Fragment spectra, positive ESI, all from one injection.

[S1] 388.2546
Weak: [87.044, 90.062, 134.092, 165.054, 221.140, 245.080, 253.118, 267.069, 327.200, 371.228 [C16H35O9+ (loss of NH3)]]
Strong: [89.061 [C4H9O2+ (*CCOCCO)], 133.086 [C6H13O3+ (*CCOCCOCCO)], 177.113 [C8H17O4+ (*CCOCCOCCOCCO)]]
Result: [M+NH4]+ of C16H34O9, probably Octaethylene glycol, OCCOCCOCCOCCOCCOCCOCCOCCO. Likely class: Organooxygen compounds. (p = 0.89). It comes off at 2.9 min.
Structure candidates for C16H34O9 [M+NH4]+, most likely first: Octaethylene glycol, OCCOCCOCCOCCOCCOCCOCCOCCO, p=0.89; not listed, p=0.11

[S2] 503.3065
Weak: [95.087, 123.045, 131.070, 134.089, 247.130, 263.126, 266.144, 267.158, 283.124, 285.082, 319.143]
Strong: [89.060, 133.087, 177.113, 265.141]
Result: Best ion formula, uncertain: C22H47O12+. Another ion of the same compound would help confirm this. It comes off at 3.3 min.

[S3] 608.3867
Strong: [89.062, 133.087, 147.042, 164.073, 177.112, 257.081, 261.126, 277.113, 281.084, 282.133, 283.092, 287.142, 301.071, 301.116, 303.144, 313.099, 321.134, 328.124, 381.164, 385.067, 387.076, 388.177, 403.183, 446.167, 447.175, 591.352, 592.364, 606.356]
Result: Best ion formula, uncertain: C26H58NO14+. It comes off at 3.5 min.

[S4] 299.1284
Weak: [93.071 [C7H9+], 121.065 [C8H9O+], 131.050 [C9H7O+], 135.082 [C9H11O+], 145.065 [C10H9O+], 145.103 [C11H13+], 162.053, 165.068, 167.086 [C13H11+], 194.068, 196.082, 197.054, 198.065, 199.072, 224.077, 253.125 [C17H17O2+ (loss of CH2O2)], 271.065, 289.074]
Strong: [105.068, 107.049 [C7H7O+ (*Cc1cccc(O)c1)], 123.044, 133.064 [C9H9O+], 159.083 [C11H11O+], 183.084, 195.081 [C14H11O+], 211.075 [C14H11O2+ (loss of C4H8O2)], 212.084, 213.091 [C14H13O2+ (loss of C4H6O2)]]
Result: [M+H]+ of C18H18O4, probably Enterolactone, O=C1OCC(Cc2cccc(O)c2)C1Cc1cccc(O)c1. Likely class: Furanoid lignans. This scan alone may not settle the call. (p = 0.77). It comes off at 4.7 min.
Structure candidates for C18H18O4 [M+H]+, most likely first: Enterolactone, O=C1OCC(Cc2cccc(O)c2)C1Cc1cccc(O)c1, p=0.77; not listed, p=0.23

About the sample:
Source: Ceratotherium simum simum
MS platform: maXis
Study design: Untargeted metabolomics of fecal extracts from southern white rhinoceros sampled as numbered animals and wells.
Run details: material: feces; extract: methanol; method: C18 RP-UHPLC, positive mode, Bruker maXis Impact
Title: SD Zoo - TheWilds - Maxis
Tags: Rhino, fecal
Accession: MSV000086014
